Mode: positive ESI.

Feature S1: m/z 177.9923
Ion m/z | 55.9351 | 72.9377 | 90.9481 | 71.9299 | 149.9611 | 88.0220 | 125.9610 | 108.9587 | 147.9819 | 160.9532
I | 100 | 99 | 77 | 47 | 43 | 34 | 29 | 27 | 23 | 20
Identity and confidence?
Reads as inorganic or metal-containing ion. Observed at 1.8 min.

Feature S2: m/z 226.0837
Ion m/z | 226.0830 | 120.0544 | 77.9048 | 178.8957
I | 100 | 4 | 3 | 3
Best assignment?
Ion formula probably C12H13NNaO2+. Observed at 1.8 min.

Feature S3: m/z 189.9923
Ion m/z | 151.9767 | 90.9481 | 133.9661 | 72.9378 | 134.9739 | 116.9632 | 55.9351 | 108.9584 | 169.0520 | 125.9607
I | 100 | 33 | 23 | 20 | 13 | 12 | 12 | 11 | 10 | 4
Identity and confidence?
Reads as inorganic or metal-containing ion. Observed at 1.8 min.

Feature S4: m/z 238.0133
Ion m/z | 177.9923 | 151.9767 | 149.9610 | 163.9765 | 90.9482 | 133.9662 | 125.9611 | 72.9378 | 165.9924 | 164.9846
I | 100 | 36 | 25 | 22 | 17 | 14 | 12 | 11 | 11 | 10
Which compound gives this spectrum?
Reads as inorganic or metal-containing ion. Observed at 1.8 min.

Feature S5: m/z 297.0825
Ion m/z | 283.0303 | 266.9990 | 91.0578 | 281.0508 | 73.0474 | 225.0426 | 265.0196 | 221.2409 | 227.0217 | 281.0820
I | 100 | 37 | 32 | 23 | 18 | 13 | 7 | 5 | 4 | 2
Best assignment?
Likely iron adduct ion: FeC10H25O4S+. Observed at 1.8 min.

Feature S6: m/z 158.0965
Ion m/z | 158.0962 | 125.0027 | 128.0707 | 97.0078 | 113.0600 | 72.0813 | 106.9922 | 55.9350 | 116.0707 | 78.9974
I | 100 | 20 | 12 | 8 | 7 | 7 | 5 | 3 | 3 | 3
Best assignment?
Unassigned. Observed at 1.8 min.

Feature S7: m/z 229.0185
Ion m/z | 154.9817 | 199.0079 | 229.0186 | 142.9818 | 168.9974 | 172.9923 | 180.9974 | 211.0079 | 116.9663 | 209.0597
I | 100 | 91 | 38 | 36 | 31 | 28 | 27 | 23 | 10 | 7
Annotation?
Neutral losses: H2O to 211.0079, CH2O to 199.0079, C2H4O2 to 168.9974. Observed at 1.9 min.

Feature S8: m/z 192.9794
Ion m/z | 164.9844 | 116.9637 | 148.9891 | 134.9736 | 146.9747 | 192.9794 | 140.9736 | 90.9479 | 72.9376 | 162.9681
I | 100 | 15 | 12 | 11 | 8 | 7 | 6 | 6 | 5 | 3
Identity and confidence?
Reads as inorganic or metal-containing ion. Observed at 1.9 min.

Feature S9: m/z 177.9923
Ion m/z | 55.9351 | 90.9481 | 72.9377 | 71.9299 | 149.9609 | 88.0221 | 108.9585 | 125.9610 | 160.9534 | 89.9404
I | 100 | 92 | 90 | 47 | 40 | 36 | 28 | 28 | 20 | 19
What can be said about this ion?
Reads as inorganic or metal-containing ion. Observed at 1.9 min.

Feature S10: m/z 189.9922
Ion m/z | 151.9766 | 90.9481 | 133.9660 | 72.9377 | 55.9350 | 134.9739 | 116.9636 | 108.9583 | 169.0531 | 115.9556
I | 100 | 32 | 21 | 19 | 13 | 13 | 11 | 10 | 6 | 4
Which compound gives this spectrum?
Reads as inorganic or metal-containing ion. Observed at 1.9 min.

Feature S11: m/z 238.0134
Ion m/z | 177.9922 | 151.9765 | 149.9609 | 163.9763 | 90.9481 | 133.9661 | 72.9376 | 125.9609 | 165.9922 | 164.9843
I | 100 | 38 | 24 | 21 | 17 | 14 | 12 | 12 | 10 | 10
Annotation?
Reads as inorganic or metal-containing ion. Observed at 1.9 min.

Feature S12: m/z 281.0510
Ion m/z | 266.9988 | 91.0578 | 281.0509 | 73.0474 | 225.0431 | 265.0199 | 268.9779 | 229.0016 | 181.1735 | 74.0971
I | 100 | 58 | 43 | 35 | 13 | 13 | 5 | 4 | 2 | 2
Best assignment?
Reads as siloxane background ion. Observed at 1.9 min.

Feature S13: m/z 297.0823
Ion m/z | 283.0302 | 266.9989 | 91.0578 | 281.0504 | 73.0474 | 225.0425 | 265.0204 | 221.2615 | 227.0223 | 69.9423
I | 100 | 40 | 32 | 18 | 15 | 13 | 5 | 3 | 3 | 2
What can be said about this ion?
Likely iron adduct ion: FeC10H25O4S+. Observed at 1.9 min.

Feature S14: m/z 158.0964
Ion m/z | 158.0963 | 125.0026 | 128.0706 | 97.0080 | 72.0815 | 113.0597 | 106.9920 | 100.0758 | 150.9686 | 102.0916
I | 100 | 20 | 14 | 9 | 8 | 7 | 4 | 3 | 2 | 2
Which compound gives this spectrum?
No annotation. Observed at 1.9 min.

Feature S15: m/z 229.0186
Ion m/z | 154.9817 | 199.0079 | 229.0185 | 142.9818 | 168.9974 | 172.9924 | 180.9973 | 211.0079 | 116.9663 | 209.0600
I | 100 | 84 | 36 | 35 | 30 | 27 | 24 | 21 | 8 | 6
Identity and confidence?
Neutral losses: H2O to 211.0079, CH2O to 199.0079, C2H4O2 to 168.9974. Observed at 1.9 min.

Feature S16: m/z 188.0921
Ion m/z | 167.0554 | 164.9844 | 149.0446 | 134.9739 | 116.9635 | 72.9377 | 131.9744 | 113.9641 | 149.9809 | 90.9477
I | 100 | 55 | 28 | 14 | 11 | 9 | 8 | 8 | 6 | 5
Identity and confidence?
Reads as siloxane background ion. Observed at 1.9 min.

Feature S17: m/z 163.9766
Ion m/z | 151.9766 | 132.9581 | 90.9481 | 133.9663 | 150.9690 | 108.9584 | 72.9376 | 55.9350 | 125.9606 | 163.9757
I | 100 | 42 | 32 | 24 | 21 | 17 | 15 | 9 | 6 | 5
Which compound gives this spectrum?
Reads as inorganic or metal-containing ion. Observed at 2.0 min.

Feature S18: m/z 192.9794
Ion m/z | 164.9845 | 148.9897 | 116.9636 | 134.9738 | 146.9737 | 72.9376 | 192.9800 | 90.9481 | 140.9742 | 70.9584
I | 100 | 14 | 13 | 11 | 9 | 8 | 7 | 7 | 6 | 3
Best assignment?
Reads as inorganic or metal-containing ion. Observed at 2.0 min.

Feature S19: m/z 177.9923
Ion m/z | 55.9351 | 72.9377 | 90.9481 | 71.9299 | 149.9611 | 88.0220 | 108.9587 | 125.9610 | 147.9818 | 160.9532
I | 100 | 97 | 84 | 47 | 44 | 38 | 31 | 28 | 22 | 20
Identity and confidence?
Reads as inorganic or metal-containing ion. Observed at 2.0 min.

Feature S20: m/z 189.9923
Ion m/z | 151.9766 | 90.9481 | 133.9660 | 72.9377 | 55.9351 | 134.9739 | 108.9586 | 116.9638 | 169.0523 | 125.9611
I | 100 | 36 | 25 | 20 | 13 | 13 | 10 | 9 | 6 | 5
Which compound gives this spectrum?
Reads as inorganic or metal-containing ion. Observed at 2.0 min.

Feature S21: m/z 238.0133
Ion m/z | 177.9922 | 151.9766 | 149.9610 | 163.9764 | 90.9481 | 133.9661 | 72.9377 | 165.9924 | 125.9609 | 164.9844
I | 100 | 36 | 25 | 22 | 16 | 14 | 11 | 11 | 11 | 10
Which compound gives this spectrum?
Reads as inorganic or metal-containing ion. Observed at 2.0 min.

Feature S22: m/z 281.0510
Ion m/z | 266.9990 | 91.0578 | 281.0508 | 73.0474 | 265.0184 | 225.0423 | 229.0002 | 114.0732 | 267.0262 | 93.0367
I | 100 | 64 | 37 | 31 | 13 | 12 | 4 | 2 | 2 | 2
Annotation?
Reads as siloxane background ion. Observed at 2.0 min.

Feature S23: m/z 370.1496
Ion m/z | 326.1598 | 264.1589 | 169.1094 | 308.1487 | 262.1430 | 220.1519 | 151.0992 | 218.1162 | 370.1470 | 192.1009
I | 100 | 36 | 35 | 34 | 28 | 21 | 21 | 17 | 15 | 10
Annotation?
Neutral losses: CO2 to 326.1598. Observed at 2.0 min.

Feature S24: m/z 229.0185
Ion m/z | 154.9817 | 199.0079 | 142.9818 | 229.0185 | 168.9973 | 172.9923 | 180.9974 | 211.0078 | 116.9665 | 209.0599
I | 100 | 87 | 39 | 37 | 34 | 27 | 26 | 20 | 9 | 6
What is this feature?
Neutral losses: H2O to 211.0078, CH2O to 199.0079, C2H4O2 to 168.9973. Observed at 2.0 min.

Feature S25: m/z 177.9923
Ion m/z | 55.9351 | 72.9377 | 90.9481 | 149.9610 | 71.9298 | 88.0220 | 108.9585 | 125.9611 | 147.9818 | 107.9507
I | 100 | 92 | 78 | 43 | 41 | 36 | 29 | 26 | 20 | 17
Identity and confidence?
Reads as inorganic or metal-containing ion. Observed at 2.1 min.

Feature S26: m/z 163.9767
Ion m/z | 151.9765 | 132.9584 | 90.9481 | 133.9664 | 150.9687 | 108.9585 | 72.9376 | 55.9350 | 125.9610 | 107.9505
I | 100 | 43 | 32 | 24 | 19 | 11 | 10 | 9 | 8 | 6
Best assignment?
Reads as inorganic or metal-containing ion. Observed at 2.1 min.

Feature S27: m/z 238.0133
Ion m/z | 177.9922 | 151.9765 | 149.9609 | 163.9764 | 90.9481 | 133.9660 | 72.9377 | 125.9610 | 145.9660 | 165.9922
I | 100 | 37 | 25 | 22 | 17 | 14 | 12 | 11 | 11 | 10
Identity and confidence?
Reads as inorganic or metal-containing ion. Observed at 2.1 min.

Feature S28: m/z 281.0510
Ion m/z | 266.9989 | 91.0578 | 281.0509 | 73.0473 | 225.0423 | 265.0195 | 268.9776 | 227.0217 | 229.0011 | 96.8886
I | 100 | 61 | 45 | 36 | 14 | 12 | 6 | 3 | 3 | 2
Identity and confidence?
Reads as siloxane background ion. Observed at 2.1 min.

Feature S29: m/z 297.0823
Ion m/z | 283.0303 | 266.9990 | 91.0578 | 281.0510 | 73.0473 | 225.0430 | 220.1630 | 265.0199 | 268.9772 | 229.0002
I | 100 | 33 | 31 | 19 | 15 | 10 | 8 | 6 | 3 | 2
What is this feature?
Likely iron adduct ion: FeC10H25O4S+. Observed at 2.1 min.

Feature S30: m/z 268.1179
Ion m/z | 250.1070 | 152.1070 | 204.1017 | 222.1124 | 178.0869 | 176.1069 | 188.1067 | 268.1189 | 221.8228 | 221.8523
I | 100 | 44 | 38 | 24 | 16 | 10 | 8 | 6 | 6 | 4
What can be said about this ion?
Likely formula C13H17NO5 ([M+H]+, ion C13H18NO5+). Observed at 2.1 min.
Peak assignments: 268.1189: C13H18NO5+ precursor; 250.1070: C13H16NO4+; 222.1124: C12H16NO3+; 204.1017: C12H14NO2+; 188.1067: C12H14NO+; 178.0869: C10H12NO2+; 176.1069: C11H14NO+; 152.1070: C9H14NO+

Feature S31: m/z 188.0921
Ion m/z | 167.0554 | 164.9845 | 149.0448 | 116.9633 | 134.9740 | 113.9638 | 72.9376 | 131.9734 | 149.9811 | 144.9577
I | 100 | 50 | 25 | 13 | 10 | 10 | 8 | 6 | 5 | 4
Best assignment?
Reads as siloxane background ion. Observed at 2.1 min.

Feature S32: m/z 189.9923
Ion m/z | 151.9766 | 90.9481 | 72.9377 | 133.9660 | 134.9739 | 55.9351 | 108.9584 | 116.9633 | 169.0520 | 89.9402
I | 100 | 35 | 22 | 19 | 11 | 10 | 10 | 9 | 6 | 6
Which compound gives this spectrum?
Reads as inorganic or metal-containing ion. Observed at 2.1 min.

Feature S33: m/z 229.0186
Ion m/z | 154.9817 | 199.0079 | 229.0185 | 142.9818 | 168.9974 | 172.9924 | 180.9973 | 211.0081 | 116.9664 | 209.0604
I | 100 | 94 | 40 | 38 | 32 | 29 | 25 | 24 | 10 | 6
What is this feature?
Neutral losses: H2O to 211.0081, CH2O to 199.0079, C2H4O2 to 168.9974. Observed at 2.1 min.

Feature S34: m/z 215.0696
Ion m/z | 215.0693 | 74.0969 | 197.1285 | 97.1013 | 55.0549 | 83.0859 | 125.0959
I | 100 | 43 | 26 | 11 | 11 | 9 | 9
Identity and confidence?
Fragments with one fitting formula: 74.0969 C4H12N+. Observed at 2.1 min.

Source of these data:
Acquired on: Q Exactive HF
Preparation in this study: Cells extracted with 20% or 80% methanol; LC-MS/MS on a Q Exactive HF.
This injection: run type: pooled QC
Title: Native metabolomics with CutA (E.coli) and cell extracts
